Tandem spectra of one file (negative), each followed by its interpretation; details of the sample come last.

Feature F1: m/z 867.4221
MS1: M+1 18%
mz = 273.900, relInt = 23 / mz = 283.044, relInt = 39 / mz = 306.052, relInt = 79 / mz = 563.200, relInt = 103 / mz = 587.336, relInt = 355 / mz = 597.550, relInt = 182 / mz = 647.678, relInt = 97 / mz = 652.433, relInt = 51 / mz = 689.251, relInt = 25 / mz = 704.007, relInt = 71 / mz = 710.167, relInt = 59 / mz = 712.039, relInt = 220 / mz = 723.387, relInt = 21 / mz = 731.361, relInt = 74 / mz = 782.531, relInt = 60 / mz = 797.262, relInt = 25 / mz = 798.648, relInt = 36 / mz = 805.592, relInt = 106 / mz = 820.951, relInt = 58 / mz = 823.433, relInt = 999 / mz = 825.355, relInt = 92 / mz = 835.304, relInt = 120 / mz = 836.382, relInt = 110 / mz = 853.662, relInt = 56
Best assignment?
Losses from the precursor: CH5N to 836.382, CO2 to 823.433. RT = 4010 s Energy setting: 35.

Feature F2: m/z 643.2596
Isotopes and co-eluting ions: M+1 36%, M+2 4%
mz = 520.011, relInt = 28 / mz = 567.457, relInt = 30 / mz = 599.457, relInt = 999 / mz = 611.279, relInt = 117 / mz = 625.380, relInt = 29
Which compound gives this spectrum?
Ion formula probably C34H45O8P2-. Much of the strong signal is not assigned to this ion. RT = 3752 s Energy setting: 35.

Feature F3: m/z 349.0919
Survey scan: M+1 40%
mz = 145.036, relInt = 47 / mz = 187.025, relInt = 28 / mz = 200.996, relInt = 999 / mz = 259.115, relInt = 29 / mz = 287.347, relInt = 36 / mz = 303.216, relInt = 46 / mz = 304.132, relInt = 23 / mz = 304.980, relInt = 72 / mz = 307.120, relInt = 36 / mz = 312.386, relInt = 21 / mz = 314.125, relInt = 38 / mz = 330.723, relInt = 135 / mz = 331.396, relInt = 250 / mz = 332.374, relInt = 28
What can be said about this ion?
No annotation. RT = 3850 s Energy setting: 35.

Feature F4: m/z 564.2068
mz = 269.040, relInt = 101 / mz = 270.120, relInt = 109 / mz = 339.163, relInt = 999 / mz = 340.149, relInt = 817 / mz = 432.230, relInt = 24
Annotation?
No annotation. The spectrum may be mixed. RT = 3799 s Energy setting: 35.

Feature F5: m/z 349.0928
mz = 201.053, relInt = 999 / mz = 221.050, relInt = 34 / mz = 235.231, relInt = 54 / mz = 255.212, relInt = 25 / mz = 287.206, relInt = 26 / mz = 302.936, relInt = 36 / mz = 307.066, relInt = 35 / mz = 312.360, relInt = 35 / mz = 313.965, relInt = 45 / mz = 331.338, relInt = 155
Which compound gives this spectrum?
Ion formula probably C17H17O8-. Much of the strong signal is not assigned to this ion. RT = 3882 s Energy setting: 35.

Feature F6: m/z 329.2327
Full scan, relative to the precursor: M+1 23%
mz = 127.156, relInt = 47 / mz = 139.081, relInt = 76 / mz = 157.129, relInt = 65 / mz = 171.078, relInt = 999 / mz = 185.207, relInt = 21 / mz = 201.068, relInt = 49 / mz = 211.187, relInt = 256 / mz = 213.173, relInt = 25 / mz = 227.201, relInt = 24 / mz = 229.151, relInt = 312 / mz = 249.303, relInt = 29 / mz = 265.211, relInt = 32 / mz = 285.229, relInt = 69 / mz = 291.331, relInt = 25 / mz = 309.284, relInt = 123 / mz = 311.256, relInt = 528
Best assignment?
Ion formula probably C18H33O5-. This scan alone may not settle the call. Much of the strong signal is not assigned to this ion. RT = 3747 s Energy setting: 35.

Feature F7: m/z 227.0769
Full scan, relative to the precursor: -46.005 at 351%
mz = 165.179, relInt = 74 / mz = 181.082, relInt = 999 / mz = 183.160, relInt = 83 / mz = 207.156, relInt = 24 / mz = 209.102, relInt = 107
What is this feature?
Ion formula C7H15O8-; adduct and structure open. This ion alone may not settle the call. Much of the strong signal is not assigned to this ion. RT = 3781 s Energy setting: 35.

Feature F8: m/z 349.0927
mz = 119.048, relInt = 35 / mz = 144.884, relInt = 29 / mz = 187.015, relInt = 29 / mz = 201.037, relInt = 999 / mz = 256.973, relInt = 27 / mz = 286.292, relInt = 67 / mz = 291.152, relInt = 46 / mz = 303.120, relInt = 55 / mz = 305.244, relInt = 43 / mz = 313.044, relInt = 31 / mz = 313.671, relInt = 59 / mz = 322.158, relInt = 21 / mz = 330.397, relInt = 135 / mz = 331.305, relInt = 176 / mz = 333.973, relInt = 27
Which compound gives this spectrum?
Ion formula probably C17H17O8-. Much of the strong signal is not assigned to this ion. RT = 4020 s Energy setting: 35.

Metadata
Listed for the study as a whole: Petroselinum crispum, blank sample
Instrument: LTQ-FT (Thermo Fisher Scientific)
This injection: organism: Petroselinum crispum; tissue: shoot; cultivar: Paramount; treatment: cultivation shelf grown
Title: LC-MS analysis of parsley
